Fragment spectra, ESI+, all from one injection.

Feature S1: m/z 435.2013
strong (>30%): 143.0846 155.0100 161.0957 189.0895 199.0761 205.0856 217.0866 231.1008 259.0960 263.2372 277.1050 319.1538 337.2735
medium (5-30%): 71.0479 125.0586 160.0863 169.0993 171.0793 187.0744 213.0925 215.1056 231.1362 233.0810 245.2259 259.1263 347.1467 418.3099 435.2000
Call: Reads as calcium adduct ion (CaC17H35N2O8+). Estimated probability 0.58. Retention 3.0 min.

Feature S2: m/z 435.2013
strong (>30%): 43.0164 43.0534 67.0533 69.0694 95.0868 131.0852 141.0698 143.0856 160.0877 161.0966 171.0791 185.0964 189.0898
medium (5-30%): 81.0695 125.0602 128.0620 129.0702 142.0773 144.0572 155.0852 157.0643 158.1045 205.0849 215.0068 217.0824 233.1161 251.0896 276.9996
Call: Tentative composition C23H31O8+. Estimated probability 0.83. Retention 3.0 min.
Peak formulas, by exact mass: 43.0534 C3H7+; 67.0533 C5H7+; 69.0694 C5H9+; 81.0695 C6H9+; 125.0602 C7H9O2+; 128.0620 C10H8+•; 129.0702 C10H9+; 131.0852 C10H11+; 141.0698 C11H9+; 142.0773 C11H10+•; 143.0856 C11H11+; 144.0572 C10H8O+•; 155.0852 C12H11+; 157.0643 C11H9O+; 160.0877 C11H12O+•; 161.0966 C11H13O+; 171.0791 C12H11O+; 185.0964 C13H13O+; 189.0898 C12H13O2+; 205.0849 C12H13O3+; 233.1161 C14H17O3+; 251.0896 C13H15O5+

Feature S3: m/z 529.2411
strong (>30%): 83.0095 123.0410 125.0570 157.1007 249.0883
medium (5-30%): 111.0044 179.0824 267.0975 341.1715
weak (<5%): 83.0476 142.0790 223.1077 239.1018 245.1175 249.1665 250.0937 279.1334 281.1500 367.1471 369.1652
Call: Tentative composition C27H38NaO9+. Estimated probability 0.69. Retention 3.0 min.
Candidates for C27H38O9 [M+Na]+, with the chance of each: 9% CC=C(C)C(=O)OC1C=C(C)C2C3OC(=O)C(C)(O)C3C(OC(=O)C(C)CC)CC(C)(OC(C)=O)C12; 4% CC=C(C)C(=O)OC1CC2C(=C1C)C1OC(=O)C(C)(O)C1C(OC(=O)C(C)CC)CC2(C)OC(C)=O; 87% other
Peak formulas, by exact mass: 83.0095 C2H4NaO2+; 111.0044 C3H4NaO3+; 123.0410 C5H8NaO2+; 125.0570 C5H10NaO2+; 157.1007 C12H13+; 267.0975 C15H16NaO3+

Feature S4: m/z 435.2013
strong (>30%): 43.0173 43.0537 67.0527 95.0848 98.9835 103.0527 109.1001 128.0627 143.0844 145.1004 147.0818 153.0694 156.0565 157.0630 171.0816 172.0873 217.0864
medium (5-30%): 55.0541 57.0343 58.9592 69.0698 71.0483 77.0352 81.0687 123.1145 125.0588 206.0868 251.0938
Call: Tentative composition C23H31O8+. Estimated probability 0.61. Retention 3.0 min.
Candidates for C23H30O8 [M+H]+, with the chance of each: 10% C=C1C(=O)OC2C=C(C)CCC=C(C=O)C(OC(=O)C(C)(C)O)C(OC(=O)C(C)C)C12; 90% other
Peak formulas, by exact mass: 43.0173 C2H3O+; 43.0537 C3H7+; 55.0541 C4H7+; 57.0343 C3H5O+; 69.0698 C5H9+; 71.0483 C4H7O+; 81.0687 C6H9+; 95.0848 C7H11+; 103.0527 C8H7+; 109.1001 C8H13+; 125.0588 C7H9O2+; 128.0627 C10H8+•; 143.0844 C11H11+; 145.1004 C11H13+; 153.0694 C12H9+; 156.0565 C11H8O+•; 157.0630 C11H9O+; 172.0873 C12H12O+•; 217.0864 C13H13O3+

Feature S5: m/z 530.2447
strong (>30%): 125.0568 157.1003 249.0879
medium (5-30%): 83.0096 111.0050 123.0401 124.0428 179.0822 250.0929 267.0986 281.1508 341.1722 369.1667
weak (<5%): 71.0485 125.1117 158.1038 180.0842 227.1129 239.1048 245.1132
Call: Ion C27H38NaO9+, likely [M+Na]+ of C27H38O9; structure open. What was isolated is the M+1 isotope of that ion. Estimated probability 0.74. Retention 3.0 min.

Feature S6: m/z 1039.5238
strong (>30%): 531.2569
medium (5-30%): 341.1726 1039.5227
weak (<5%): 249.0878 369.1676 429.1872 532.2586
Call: Ion formula C54H80NaO18+; adduct and structure open. Much of the strong signal is not assigned to this ion. Retention 3.0 min.

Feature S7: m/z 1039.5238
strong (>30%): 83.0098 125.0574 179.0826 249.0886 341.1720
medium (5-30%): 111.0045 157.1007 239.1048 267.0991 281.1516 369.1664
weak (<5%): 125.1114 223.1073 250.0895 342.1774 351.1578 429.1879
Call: Tentative composition C54H80NaO18+. Estimated probability 0.71. Retention 3.0 min.
Peak formulas, by exact mass: 83.0098 C2H4NaO2+; 111.0045 C3H4NaO3+; 125.0574 C5H10NaO2+; 157.1007 C12H13+

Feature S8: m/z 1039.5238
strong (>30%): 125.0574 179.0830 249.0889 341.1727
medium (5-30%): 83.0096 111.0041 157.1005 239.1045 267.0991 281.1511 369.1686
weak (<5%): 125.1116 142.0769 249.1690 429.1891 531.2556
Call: Tentative composition C54H80NaO18+. Estimated probability 0.71. Retention 3.0 min.
Peak formulas, by exact mass: 83.0096 C2H4NaO2+; 111.0041 C3H4NaO3+; 125.0574 C5H10NaO2+; 157.1005 C12H13+

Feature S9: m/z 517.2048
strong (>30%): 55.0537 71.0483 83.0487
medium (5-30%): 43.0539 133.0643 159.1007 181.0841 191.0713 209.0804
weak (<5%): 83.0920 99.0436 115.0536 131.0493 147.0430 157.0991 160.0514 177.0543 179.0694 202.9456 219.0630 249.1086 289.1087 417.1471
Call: Tentatively CC=C(C)C(=O)OC(c1cc(OC)c2c(c1)OCO2)C(C)OC(=O)C(C)(O)C(C)OC(=O)CCC (C25H34O10, [M+Na]+). Estimated probability 0.57. Retention 3.1 min.
Candidates for C25H34O10 [M+Na]+, with the chance of each: 57% CC=C(C)C(=O)OC(c1cc(OC)c2c(c1)OCO2)C(C)OC(=O)C(C)(O)C(C)OC(=O)CCC; 43% other
Peak formulas, by exact mass: 43.0539 C3H7+; 55.0537 C4H7+; 71.0483 C4H7O+; 83.0487 C5H7O+; 133.0643 C9H9O+; 159.1007 C8H15O3+; 209.0804 C11H13O4+

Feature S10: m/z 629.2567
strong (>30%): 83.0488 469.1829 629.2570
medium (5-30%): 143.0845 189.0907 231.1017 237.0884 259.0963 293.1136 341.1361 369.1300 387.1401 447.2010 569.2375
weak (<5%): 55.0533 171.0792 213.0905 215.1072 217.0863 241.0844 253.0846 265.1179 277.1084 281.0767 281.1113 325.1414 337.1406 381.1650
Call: Tentative composition C31H42NaO12+. Estimated probability 0.56. Retention 3.1 min.
Peak formulas, by exact mass: 55.0533 C4H7+; 83.0488 C5H7O+; 143.0845 C11H11+; 171.0792 C12H11O+; 189.0907 C12H13O2+; 213.0905 C14H13O2+; 215.1072 C14H15O2+; 217.0863 C13H13O3+; 231.1017 C14H15O3+; 253.0846 C16H13O3+; 259.0963 C15H15O4+; 265.1179 C16H18NaO2+; 281.0767 C15H14NaO4+; 293.1136 C17H18NaO3+; 381.1650 C21H26NaO5+; 447.2010 C24H31O8+; 629.2570 precursor

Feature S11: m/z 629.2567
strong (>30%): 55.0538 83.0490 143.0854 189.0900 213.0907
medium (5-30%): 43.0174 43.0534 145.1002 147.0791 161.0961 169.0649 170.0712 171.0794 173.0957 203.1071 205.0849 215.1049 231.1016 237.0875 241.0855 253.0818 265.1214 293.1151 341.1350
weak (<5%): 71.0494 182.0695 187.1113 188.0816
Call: Tentative composition C31H42NaO12+. This scan alone may not settle the call. Estimated probability 0.79. Retention 3.1 min.
Peak formulas, by exact mass: 43.0174 C2H3O+; 43.0534 C3H7+; 55.0538 C4H7+; 71.0494 C4H7O+; 83.0490 C5H7O+; 143.0854 C11H11+; 145.1002 C11H13+; 147.0791 C10H11O+; 161.0961 C11H13O+; 169.0649 C12H9O+; 171.0794 C12H11O+; 173.0957 C12H13O+; 187.1113 C13H15O+; 189.0900 C12H13O2+; 203.1071 C13H15O2+; 205.0849 C12H13O3+; 213.0907 C14H13O2+; 231.1016 C14H15O3+; 237.0875 C14H14NaO2+; 241.0855 C15H13O3+; 253.0818 C14H14NaO3+; 265.1214 C18H17O2+

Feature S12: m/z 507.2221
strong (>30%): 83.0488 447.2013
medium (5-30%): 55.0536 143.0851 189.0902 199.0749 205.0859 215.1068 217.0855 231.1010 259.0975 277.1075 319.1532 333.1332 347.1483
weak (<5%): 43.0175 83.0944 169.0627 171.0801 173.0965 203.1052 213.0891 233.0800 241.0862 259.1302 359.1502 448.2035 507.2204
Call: Tentative composition C26H35O10+. Estimated probability 0.64. Retention 3.1 min.
Peak formulas, by exact mass: 43.0175 C2H3O+; 55.0536 C4H7+; 83.0488 C5H7O+; 143.0851 C11H11+; 189.0902 C12H13O2+; 199.0749 C13H11O2+; 205.0859 C12H13O3+; 215.1068 C14H15O2+; 217.0855 C13H13O3+; 231.1010 C14H15O3+; 233.0800 C13H13O4+; 259.0975 C15H15O4+; 277.1075 C15H17O5+; 319.1532 C18H23O5+; 333.1332 C18H21O6+; 347.1483 C19H23O6+; 447.2013 C24H31O8+; 507.2204 precursor

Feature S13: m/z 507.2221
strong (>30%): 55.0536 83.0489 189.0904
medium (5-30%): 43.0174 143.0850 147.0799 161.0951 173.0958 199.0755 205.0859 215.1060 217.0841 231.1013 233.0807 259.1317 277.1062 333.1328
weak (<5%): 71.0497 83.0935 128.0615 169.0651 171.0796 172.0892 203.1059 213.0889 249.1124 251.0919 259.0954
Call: Tentative composition C26H35O10+. Estimated probability 0.64. Retention 3.1 min.
Peak formulas, by exact mass: 43.0174 C2H3O+; 55.0536 C4H7+; 83.0489 C5H7O+; 143.0850 C11H11+; 147.0799 C10H11O+; 161.0951 C11H13O+; 171.0796 C12H11O+; 173.0958 C12H13O+; 189.0904 C12H13O2+; 199.0755 C13H11O2+; 205.0859 C12H13O3+; 213.0889 C14H13O2+; 215.1060 C14H15O2+; 217.0841 C13H13O3+; 231.1013 C14H15O3+; 233.0807 C13H13O4+; 259.1317 C16H19O3+; 277.1062 C15H17O5+; 333.1328 C18H21O6+

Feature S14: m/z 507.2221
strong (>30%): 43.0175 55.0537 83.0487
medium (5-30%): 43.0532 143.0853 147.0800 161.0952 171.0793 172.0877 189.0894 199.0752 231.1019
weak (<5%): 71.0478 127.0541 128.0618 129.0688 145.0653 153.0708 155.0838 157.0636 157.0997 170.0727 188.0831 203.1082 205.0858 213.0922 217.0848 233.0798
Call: Tentative composition C26H35O10+. Estimated probability 0.59. Retention 3.1 min.
Peak formulas, by exact mass: 43.0175 C2H3O+; 43.0532 C3H7+; 55.0537 C4H7+; 83.0487 C5H7O+; 143.0853 C11H11+; 145.0653 C10H9O+; 147.0800 C10H11O+; 161.0952 C11H13O+; 171.0793 C12H11O+; 189.0894 C12H13O2+; 199.0752 C13H11O2+; 205.0858 C12H13O3+; 231.1019 C14H15O3+

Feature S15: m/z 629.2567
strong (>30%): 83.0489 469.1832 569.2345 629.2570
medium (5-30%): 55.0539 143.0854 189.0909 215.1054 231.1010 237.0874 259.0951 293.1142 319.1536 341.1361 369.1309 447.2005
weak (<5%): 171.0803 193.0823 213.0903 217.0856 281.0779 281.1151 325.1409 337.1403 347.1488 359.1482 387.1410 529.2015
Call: Tentative composition C31H42NaO12+. Estimated probability 0.56. Retention 3.1 min.
Peak formulas, by exact mass: 55.0539 C4H7+; 83.0489 C5H7O+; 143.0854 C11H11+; 171.0803 C12H11O+; 189.0909 C12H13O2+; 193.0823 C9H14NaO3+; 213.0903 C14H13O2+; 215.1054 C14H15O2+; 217.0856 C13H13O3+; 231.1010 C14H15O3+; 237.0874 C14H14NaO2+; 319.1536 C18H23O5+; 347.1488 C19H23O6+; 359.1482 C20H23O6+; 569.2345 C29H38NaO10+; 629.2570 precursor

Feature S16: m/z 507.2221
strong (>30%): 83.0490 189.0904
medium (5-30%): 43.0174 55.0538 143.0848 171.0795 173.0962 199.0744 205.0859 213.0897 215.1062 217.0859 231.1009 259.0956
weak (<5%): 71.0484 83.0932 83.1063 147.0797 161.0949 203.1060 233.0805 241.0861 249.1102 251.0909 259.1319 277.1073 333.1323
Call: Tentative composition C26H35O10+. Estimated probability 0.64. Retention 3.1 min.
Peak formulas, by exact mass: 43.0174 C2H3O+; 55.0538 C4H7+; 83.0490 C5H7O+; 143.0848 C11H11+; 147.0797 C10H11O+; 171.0795 C12H11O+; 173.0962 C12H13O+; 189.0904 C12H13O2+; 199.0744 C13H11O2+; 205.0859 C12H13O3+; 213.0897 C14H13O2+; 215.1062 C14H15O2+; 217.0859 C13H13O3+; 231.1009 C14H15O3+; 233.0805 C13H13O4+; 259.0956 C15H15O4+; 277.1073 C15H17O5+

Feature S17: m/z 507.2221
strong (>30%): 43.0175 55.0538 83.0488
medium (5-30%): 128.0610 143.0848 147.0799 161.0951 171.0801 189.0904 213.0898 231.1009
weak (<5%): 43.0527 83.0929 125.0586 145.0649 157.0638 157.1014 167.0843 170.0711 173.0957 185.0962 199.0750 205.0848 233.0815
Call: Tentative composition C26H35O10+. Estimated probability 0.59. Retention 3.1 min.
Peak formulas, by exact mass: 43.0175 C2H3O+; 55.0538 C4H7+; 83.0488 C5H7O+; 143.0848 C11H11+; 147.0799 C10H11O+; 161.0951 C11H13O+; 171.0801 C12H11O+; 185.0962 C13H13O+; 189.0904 C12H13O2+; 199.0750 C13H11O2+; 205.0848 C12H13O3+; 213.0898 C14H13O2+; 231.1009 C14H15O3+; 233.0815 C13H13O4+

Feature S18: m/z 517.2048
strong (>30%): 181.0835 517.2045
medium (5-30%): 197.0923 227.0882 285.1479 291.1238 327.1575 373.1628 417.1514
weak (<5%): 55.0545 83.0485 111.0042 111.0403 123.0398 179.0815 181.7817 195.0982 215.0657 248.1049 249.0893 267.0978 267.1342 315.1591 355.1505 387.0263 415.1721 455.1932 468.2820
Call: Tentatively CC=C(C)C(=O)OC(c1cc(OC)c2c(c1)OCO2)C(C)OC(=O)C(C)(O)C(C)OC(=O)CCC (C25H34O10, [M+Na]+). This scan alone may not settle the call. Estimated probability 0.52. Retention 3.1 min.
Candidates for C25H34O10 [M+Na]+, with the chance of each: 52% CC=C(C)C(=O)OC(c1cc(OC)c2c(c1)OCO2)C(C)OC(=O)C(C)(O)C(C)OC(=O)CCC; 48% other
Peak formulas, by exact mass: 55.0545 C4H7+; 83.0485 C5H7O+; 111.0042 C3H4NaO3+; 111.0403 C4H8NaO2+; 181.0835 C8H14NaO3+; 195.0982 C9H16NaO3+; 197.0923 C12H14NaO+; 227.0882 C9H16NaO5+; 267.0978 C15H16NaO3+; 267.1342 C16H20NaO2+; 285.1479 C18H21O3+; 291.1238 C16H19O5+; 315.1591 C19H23O4+; 355.1505 C19H24NaO5+; 517.2045 precursor

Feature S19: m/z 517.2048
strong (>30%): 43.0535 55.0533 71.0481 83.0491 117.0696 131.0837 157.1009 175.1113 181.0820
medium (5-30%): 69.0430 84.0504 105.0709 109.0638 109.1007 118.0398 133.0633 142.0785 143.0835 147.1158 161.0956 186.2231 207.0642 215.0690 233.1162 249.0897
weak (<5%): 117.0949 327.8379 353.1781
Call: Tentatively CC=C(C)C(=O)OC(c1cc(OC)c2c(c1)OCO2)C(C)OC(=O)C(C)(O)C(C)OC(=O)CCC (C25H34O10, [M+Na]+). This scan alone may not settle the call. Estimated probability 0.52. Retention 3.1 min.
Candidates for C25H34O10 [M+Na]+, with the chance of each: 52% CC=C(C)C(=O)OC(c1cc(OC)c2c(c1)OCO2)C(C)OC(=O)C(C)(O)C(C)OC(=O)CCC; 48% other
Peak formulas, by exact mass: 43.0535 C3H7+; 55.0533 C4H7+; 71.0481 C4H7O+; 83.0491 C5H7O+; 109.0638 C7H9O+; 109.1007 C8H13+; 117.0696 C9H9+; 133.0633 C9H9O+; 147.1158 C11H15+; 157.1009 C12H13+; 161.0956 C11H13O+; 175.1113 C12H15O+; 181.0820 C8H14NaO3+; 207.0642 C11H11O4+; 215.0690 C13H11O3+; 233.1162 C14H17O3+; 249.0897 C17H13O2+

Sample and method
Source: Thapsia garganica
Preparation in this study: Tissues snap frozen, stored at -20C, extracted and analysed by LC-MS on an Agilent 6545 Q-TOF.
Study: Thapsia Chemical Defense
